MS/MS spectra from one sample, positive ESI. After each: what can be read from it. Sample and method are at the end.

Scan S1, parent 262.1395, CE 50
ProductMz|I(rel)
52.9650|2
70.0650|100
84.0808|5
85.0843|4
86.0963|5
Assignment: [M+H]+ of C10H19N3O5; a weak lead is Alpha-Aspartyl-lysine, NCCCCC(NC(=O)C(N)CC(=O)O)C(=O)O or something close to it. Likely class: Carboxylic acids and derivatives. A better scan would help confirm this. The spectrum may be mixed. Eluted at 901 s.
Peaks:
  70.0650 C4H8N+ loss of C6H12N2O5
  84.0808 C5H10N+ loss of C5H10N2O5
  86.0963 C5H12N+ loss of C5H8N2O5

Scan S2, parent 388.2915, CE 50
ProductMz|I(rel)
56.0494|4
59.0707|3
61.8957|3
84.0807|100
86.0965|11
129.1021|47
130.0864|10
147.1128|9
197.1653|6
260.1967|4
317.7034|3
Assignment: Likely formula C18H37N5O4 ([M+H]+, ion C18H38N5O4+). Eluted at 901 s.
Peaks:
  56.0494 C3H6N+
  84.0807 C5H10N+
  86.0965 C5H12N+
  129.1021 C6H13N2O+
  130.0864 C6H12NO2+
  147.1128 C6H15N2O2+
  197.1653 C11H21N2O+ loss of C7H17N3O3
  260.1967 C12H26N3O3+ loss of C6H12N2O
Candidates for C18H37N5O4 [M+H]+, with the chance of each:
  13% lysylleucyllysine, CC(C)CC(NC(=O)C(N)CCCCN)C(=O)NC(CCCCN)C(=O)O
  4% leucyllysyllysine, CC(C)CC(N)C(=O)NC(CCCCN)C(=O)NC(CCCCN)C(=O)O
  4% lysylisoleucyllysine, CCC(C)C(NC(=O)C(N)CCCCN)C(=O)NC(CCCCN)C(=O)O
  79% something else

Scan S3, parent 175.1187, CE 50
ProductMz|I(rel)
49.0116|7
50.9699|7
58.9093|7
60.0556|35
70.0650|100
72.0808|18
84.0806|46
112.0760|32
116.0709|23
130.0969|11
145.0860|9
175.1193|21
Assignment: [M+H]+ of C6H14N4O2, probably Arginine, NC(N)=NCCCC(N)C(=O)O. Likely class: Carboxylic acids and derivatives. The spectrum may be mixed. Eluted at 901 s.
Peaks:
  70.0650 C4H8N+ loss of C2H7N3O2
  72.0808 C4H10N+ loss of C2H5N3O2
  84.0806 C5H10N+ loss of CH5N3O2
  116.0709 C5H10NO2+ (piece *CCCC(N)C(=O)O)
  130.0969 C5H12N3O+ loss of CH3NO
  175.1193 precursor
Candidates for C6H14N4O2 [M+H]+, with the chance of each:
  79% Arginine, NC(N)=NCCCC(N)C(=O)O
  21% something else

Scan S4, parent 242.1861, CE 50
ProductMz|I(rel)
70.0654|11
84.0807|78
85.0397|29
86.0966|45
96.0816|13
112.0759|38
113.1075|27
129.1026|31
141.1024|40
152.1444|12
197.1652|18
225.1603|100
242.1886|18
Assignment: Likely formula C12H23N3O2 ([M+H]+, ion C12H24N3O2+). Eluted at 901 s.
Peaks:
  70.0654 C4H8N+ loss of C8H16N2O2
  84.0807 C5H10N+ loss of C7H14N2O2
  85.0397 C3H5N2O+ loss of C9H19NO
  86.0966 C5H12N+ loss of C7H12N2O2
  96.0816 C6H10N+ loss of C6H14N2O2
  112.0759 C6H10NO+ loss of C6H14N2O
  113.1075 C6H13N2+ loss of C6H11NO2
  129.1026 C6H13N2O+ loss of C6H11NO
  141.1024 C7H13N2O+ loss of C5H11NO
  197.1652 C11H21N2O+ loss of CH3NO
  225.1603 C12H21N2O2+ loss of NH3
  242.1886 precursor
Candidates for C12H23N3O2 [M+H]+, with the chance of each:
  24% 3-(4-aminobutyl)-6-(2-methylpropyl)piperazine-2,5-dione, CC(C)CC1NC(=O)C(CCCCN)NC1=O
  4% 3-(4-aminobutyl)-6-[(2S)-butan-2-yl]piperazine-2,5-dione, CCC(C)C1NC(=O)C(CCCCN)NC1=O (in silico)
  72% something else

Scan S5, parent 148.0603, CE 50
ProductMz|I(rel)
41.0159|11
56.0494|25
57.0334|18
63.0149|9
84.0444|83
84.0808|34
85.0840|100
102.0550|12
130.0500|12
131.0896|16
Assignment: Composition C5H10NO4+; not identified further. May be an in-source fragment. The spectrum may be mixed. Eluted at 903 s.

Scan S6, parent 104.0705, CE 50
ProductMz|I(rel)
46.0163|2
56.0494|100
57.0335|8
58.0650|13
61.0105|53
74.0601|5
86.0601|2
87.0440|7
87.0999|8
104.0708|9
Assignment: Likely formula C4H9NO2 ([M+H]+, ion C4H10NO2+). Eluted at 904 s.
Peaks:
  56.0494 C3H6N+ loss of CH4O2
  57.0335 C3H5O+ loss of CH5NO
  58.0650 C3H8N+ loss of CH2O2
  74.0601 C3H8NO+ loss of CH2O
  87.0440 C4H7O2+ loss of NH3
  104.0708 precursor
Candidates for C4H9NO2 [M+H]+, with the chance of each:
  11% (3-aminooxetan-3-yl)methanol, NC1(CO)COC1
  89% something else

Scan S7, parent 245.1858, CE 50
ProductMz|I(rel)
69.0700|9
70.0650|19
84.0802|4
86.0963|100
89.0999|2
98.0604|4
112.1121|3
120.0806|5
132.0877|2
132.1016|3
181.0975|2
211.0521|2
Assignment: [M+H]+ of C12H24N2O3; a weak lead is H-Leu-Ile-OH, CCC(C)C(NC(=O)C(N)CC(C)C)C(=O)O or something close to it. Likely class: Carboxylic acids and derivatives. Eluted at 904 s.
Peaks:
  69.0700 C5H9+ loss of C7H16N2O3
  70.0650 C4H8N+ loss of C8H17NO3
  84.0802 C5H10N+ loss of C7H15NO3
  86.0963 C5H12N+ loss of C7H13NO3
  120.0806 C8H10N+ loss of C4H15NO3

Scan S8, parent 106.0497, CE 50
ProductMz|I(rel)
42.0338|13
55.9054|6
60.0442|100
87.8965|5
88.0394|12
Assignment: [M+H]+ of C3H7NO3, probably SERINE, NC(CO)C(=O)O. Likely class: Carboxylic acids and derivatives. Eluted at 904 s.
Peaks:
  42.0338 C2H4N+ loss of CH2O2 + H2O
  60.0442 C2H6NO+ loss of CH2O2
  88.0394 C3H6NO2+ loss of H2O
Candidates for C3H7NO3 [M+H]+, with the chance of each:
  72% SERINE, NC(CO)C(=O)O
  28% something else

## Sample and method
Source: Escherichia coli
MS platform: Thermo Orbitrap Exploris 240
Material: culture supernatant
Time: 2 h
Dose: 4x MIC
Strain: clinical isolate
Study: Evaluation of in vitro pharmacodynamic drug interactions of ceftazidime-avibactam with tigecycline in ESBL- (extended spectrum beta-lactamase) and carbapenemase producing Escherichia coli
